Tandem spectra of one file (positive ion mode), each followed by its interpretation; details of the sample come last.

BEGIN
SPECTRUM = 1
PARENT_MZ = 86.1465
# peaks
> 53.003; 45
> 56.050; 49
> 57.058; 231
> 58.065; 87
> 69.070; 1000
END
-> Unknown. The spectrum may be mixed. Elutes at 1.8 min. Collision energy 32.

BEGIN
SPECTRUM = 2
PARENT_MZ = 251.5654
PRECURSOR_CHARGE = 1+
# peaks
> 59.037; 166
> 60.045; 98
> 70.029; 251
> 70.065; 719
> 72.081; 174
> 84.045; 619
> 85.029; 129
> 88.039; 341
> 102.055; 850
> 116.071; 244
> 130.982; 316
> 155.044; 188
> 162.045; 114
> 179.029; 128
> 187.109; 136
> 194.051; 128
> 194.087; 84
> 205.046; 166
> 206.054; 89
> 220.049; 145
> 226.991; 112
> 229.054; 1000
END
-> Unknown. Elutes at 1.8 min. Collision energy 32.

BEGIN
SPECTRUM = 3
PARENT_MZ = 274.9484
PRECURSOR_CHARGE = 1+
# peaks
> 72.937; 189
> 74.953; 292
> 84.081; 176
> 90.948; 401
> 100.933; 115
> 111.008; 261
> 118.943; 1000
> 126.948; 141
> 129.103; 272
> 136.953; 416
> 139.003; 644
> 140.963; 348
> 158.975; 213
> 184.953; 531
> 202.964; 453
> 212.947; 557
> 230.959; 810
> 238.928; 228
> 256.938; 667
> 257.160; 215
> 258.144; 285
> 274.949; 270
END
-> Reads as inorganic or metal-containing ion. Elutes at 1.9 min. Collision energy 32.

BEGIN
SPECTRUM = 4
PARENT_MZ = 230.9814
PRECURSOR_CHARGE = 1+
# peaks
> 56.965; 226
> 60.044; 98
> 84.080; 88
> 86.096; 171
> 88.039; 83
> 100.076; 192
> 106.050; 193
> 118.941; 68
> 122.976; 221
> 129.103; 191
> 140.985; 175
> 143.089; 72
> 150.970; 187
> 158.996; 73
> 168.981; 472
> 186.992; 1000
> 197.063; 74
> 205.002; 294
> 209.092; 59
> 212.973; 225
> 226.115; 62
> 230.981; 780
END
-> Precursor loses CO2 to 186.992. Elutes at 1.9 min. Collision energy 32.

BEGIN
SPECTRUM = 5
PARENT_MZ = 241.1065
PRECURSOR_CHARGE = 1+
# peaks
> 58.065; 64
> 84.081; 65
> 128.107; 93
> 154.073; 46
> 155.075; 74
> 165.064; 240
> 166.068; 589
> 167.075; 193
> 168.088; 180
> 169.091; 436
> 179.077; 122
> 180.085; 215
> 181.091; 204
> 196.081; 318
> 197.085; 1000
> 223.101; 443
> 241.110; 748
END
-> Fragments with one fitting formula: 84.081 C5H10N+, 58.065 C3H8N+. The spectrum may be mixed. Elutes at 1.9 min. Collision energy 32.

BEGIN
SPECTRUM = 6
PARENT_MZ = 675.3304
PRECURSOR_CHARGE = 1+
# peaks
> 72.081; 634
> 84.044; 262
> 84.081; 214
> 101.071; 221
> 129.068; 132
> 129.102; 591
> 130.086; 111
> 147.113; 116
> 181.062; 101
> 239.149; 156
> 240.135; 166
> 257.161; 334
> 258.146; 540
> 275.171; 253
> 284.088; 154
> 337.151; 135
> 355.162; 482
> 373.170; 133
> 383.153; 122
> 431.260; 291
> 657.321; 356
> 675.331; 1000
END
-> Precursor loses H2O to 657.321. Fragments with one fitting formula: 147.113 C6H15N2O2+, 129.102 C6H13N2O+, 101.071 C4H9N2O+, 84.081 C5H10N+, 84.044 C4H6NO+, 72.081 C4H10N+. Possible markers: 84.081 (lysine or pipecolate immonium), 84.044 (glutamate or glutamine fragment). Ranked ion formulas (unconfirmed): C27H47N8O12+, score 0.42. Elutes at 1.9 min. Collision energy 32.

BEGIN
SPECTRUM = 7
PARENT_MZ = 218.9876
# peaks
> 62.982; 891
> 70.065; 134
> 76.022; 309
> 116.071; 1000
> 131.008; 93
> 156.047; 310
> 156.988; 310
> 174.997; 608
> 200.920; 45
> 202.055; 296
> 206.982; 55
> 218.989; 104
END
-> Precursor loses CO2 to 174.997. Elutes at 1.9 min. Collision energy 32.

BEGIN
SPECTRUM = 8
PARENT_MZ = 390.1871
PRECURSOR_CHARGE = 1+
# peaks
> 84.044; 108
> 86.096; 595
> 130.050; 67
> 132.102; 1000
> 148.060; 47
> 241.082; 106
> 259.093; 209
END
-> Tentatively Glu-Glu-Ile, CCC(C)C(NC(=O)C(CCC(=O)O)NC(=O)C(N)CCC(=O)O)C(=O)O or a related isomer (C16H27N3O8, [M+H]+). Elutes at 2.0 min. Collision energy 32.
Candidates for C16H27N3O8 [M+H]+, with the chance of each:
0.30 Glu-Glu-Ile, CCC(C)C(NC(=O)C(CCC(=O)O)NC(=O)C(N)CCC(=O)O)C(=O)O
0.10 Glu-Glu-Leu, CC(C)CC(NC(=O)C(CCC(=O)O)NC(=O)C(N)CCC(=O)O)C(=O)O
0.03 Glu-Ile-Glu, CCC(C)C(NC(=O)C(N)CCC(=O)O)C(=O)NC(CCC(=O)O)C(=O)O
0.57 something else
Peaks:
84.044: C4H6NO+
86.096: C5H12N+
130.050: C5H8NO3+
132.102: C6H14NO2+
148.060: C5H10NO4+
241.082: C10H13N2O5+
259.093: C10H15N2O6+

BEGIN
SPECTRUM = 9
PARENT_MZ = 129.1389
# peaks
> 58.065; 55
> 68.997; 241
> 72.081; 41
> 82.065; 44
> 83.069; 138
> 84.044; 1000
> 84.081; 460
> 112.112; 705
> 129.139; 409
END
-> Ion formula probably C7H17N2+. This spectrum alone may not be enough to confirm it. The spectrum may be mixed. Elutes at 2.0 min. Collision energy 32.

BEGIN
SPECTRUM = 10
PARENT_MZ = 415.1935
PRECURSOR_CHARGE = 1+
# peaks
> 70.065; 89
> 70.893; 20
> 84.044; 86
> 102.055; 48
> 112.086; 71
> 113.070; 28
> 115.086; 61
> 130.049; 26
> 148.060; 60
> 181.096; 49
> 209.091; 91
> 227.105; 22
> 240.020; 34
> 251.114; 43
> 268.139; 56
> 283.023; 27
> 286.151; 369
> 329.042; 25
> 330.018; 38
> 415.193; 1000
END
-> Ion formula probably C16H27N6O7+. Another ion of the same compound would help confirm this. Elutes at 2.0 min. Collision energy 32.
Peaks:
70.065: C4H8N+
84.044: C4H6NO+
102.055: C4H8NO2+
112.086: C5H10N3+
113.070: C5H9N2O+
148.060: C5H10NO4+
181.096: C7H11N5O+•
209.091: C8H11N5O2+•
227.105: C11H11N6+
251.114: C11H15N4O3+
268.139: C10H22NO7+
286.151: C11H20N5O4+
415.193: C16H27N6O7+ precursor

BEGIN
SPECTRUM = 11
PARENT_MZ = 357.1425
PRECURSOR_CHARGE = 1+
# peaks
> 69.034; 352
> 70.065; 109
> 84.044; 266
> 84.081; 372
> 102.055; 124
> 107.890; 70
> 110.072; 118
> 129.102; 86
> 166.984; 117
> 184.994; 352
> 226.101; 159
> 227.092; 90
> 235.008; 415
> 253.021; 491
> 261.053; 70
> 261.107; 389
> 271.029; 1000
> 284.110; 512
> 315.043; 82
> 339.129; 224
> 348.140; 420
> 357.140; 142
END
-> Fragments with one fitting formula: 129.102 C6H13N2O+, 102.055 C4H8NO2+, 84.081 C5H10N+, 84.044 C4H6NO+, 70.065 C4H8N+, 69.034 C4H5O+. Possible markers: 84.081 (lysine or pipecolate immonium), 84.044 (glutamate or glutamine fragment). Elutes at 2.0 min. Collision energy 32.

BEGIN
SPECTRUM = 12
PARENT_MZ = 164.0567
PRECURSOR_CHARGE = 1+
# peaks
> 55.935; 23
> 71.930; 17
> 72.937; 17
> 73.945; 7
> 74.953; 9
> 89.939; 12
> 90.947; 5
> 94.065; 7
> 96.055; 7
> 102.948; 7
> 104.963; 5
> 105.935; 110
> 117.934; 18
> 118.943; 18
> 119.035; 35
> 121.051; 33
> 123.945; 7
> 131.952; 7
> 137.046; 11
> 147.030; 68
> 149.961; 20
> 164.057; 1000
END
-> The ion is C6H6N5O+. Elutes at 2.0 min. Collision energy 32.

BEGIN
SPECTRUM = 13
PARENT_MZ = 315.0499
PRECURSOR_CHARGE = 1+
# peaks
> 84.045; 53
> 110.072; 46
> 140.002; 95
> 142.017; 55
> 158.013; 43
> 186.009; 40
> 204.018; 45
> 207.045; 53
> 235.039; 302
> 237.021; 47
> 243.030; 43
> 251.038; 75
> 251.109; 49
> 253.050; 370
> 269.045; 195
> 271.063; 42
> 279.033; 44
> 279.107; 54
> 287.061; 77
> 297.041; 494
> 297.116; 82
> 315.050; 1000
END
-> Reads as metal adduct ion. Elutes at 2.1 min. Collision energy 32.

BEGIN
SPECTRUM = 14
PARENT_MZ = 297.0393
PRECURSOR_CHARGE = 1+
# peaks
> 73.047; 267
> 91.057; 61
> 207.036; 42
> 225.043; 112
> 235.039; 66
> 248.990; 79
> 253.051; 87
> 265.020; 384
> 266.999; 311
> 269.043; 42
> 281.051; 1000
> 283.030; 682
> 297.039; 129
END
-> Reads as siloxane background ion. The spectrum may be mixed. Elutes at 2.1 min. Collision energy 32.

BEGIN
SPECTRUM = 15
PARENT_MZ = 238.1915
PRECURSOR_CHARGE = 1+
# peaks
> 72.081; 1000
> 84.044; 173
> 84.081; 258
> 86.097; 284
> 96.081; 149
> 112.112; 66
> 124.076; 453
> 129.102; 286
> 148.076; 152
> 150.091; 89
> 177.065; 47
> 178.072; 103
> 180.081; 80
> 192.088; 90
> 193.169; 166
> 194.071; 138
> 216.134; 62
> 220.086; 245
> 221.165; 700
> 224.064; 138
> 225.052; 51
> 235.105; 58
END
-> Ion formula probably C13H24N3O+. The spectrum may be mixed. Elutes at 2.1 min. Collision energy 32.
Peaks:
72.081: C4H10N+
84.044: C4H6NO+
84.081: C5H10N+
86.097: C5H12N+
96.081: C6H10N+
112.112: C7H14N+
124.076: C7H10NO+
129.102: C6H13N2O+
150.091: C9H12NO+
193.169: C12H21N2+
221.165: C13H21N2O+

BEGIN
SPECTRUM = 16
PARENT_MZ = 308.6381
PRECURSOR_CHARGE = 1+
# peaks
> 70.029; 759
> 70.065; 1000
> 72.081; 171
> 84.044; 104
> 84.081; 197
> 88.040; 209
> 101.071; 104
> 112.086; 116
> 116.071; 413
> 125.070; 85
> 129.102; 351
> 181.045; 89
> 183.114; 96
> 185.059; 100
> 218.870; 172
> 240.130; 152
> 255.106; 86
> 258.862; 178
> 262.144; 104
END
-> Fragments with one fitting formula: 101.071 C4H9N2O+, 88.040 C3H6NO2+, 84.081 C5H10N+, 84.044 C4H6NO+, 72.081 C4H10N+, 70.065 C4H8N+, 70.029 C3H4NO+. Possible markers: 84.081 (lysine or pipecolate immonium), 70.065 (proline immonium). Elutes at 2.2 min. Collision energy 32.

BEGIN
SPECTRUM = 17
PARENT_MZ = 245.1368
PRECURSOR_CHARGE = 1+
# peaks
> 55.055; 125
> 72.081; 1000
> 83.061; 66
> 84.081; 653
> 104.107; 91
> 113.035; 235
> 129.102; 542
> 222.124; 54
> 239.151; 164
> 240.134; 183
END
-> Fragments with one fitting formula: 129.102 C6H13N2O+, 104.107 C5H14NO+, 84.081 C5H10N+, 83.061 C4H7N2+, 72.081 C4H10N+, 55.055 C4H7+. Possible markers: 84.081 (lysine or pipecolate immonium). Elutes at 2.2 min. Collision energy 32.

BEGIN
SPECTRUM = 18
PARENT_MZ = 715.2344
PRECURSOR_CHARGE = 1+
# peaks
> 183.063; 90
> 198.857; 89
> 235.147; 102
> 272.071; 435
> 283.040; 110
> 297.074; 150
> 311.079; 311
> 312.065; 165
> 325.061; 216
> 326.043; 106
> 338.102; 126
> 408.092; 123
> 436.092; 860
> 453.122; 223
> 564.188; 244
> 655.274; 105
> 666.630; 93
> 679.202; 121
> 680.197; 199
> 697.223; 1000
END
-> Precursor loses H2O to 697.223, H2O + NH3 to 680.197. Elutes at 2.2 min. Collision energy 32.

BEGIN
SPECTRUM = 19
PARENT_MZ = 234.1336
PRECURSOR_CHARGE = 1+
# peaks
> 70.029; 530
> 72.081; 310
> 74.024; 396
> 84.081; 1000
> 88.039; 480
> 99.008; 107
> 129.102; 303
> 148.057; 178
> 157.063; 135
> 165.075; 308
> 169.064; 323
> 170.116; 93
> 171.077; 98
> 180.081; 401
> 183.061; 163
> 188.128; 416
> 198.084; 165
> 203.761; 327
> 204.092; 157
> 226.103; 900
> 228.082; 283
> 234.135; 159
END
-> Ion C10H20NO5+, likely [M+H]+ of C10H19NO5; structure open. The spectrum may be mixed. Elutes at 2.2 min. Collision energy 32.

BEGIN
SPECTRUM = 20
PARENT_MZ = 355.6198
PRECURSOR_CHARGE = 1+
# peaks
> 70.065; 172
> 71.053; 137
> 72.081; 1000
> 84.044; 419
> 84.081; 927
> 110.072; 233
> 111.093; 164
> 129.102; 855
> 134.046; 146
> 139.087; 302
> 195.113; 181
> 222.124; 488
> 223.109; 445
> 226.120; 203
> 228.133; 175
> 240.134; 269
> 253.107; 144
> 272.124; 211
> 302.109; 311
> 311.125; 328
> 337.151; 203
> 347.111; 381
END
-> Fragments with one fitting formula: 139.087 C7H11N2O+, 134.046 C5H4N5+, 129.102 C6H13N2O+, 110.072 C5H8N3+, 84.081 C5H10N+, 84.044 C4H6NO+, 72.081 C4H10N+, 70.065 C4H8N+. Possible markers: 110.072 (histidine immonium), 84.081 (lysine or pipecolate immonium), 84.044 (glutamate or glutamine fragment). Elutes at 2.2 min. Collision energy 32.

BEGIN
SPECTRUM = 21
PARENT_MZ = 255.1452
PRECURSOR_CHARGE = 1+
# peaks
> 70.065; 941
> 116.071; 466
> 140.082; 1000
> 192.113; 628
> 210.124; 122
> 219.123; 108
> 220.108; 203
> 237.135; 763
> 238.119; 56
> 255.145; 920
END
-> Tentatively Argpyrimidine, Cc1nc(NCCCC(N)C(=O)O)nc(C)c1O (C11H18N4O3, [M+H]+). Class: Carboxylic acids and derivatives. Elutes at 2.3 min. Collision energy 32.
Candidates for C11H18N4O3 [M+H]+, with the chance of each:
0.67 Argpyrimidine, Cc1nc(NCCCC(N)C(=O)O)nc(C)c1O
0.07 Cc1nc(NC(CCCN)C(=O)O)nc(C)c1O
0.26 something else
Peaks:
70.065: C4H8N+
116.071: C5H10NO2+
140.082: C6H10N3O+
192.113: C10H14N3O+
210.124: C10H16N3O2+
219.123: C11H15N4O+
220.108: C11H14N3O2+
237.135: C11H17N4O2+
238.119: C11H16N3O3+
255.145: C11H19N4O3+ precursor

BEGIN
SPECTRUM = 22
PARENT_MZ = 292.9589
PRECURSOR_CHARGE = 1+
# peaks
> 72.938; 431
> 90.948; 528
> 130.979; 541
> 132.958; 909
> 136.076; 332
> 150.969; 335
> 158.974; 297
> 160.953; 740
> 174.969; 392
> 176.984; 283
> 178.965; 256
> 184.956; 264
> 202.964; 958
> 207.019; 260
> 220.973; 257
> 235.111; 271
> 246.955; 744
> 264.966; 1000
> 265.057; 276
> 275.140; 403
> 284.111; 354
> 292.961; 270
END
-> Reads as inorganic or metal-containing ion. Elutes at 2.3 min. Collision energy 32.

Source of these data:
Species: Homo sapiens
Acquired on: Thermo Q Exactive HF-X Orbitrap
Sample metadata: birth outcome: Live birth; clinical group: normal semen quality; material: seminal plasma; chromatography: Reversed phase; Acquity UPLC HSS T3 C18 (100 x 2.1mm, 1.8um); seminal quality: NSQ
Study: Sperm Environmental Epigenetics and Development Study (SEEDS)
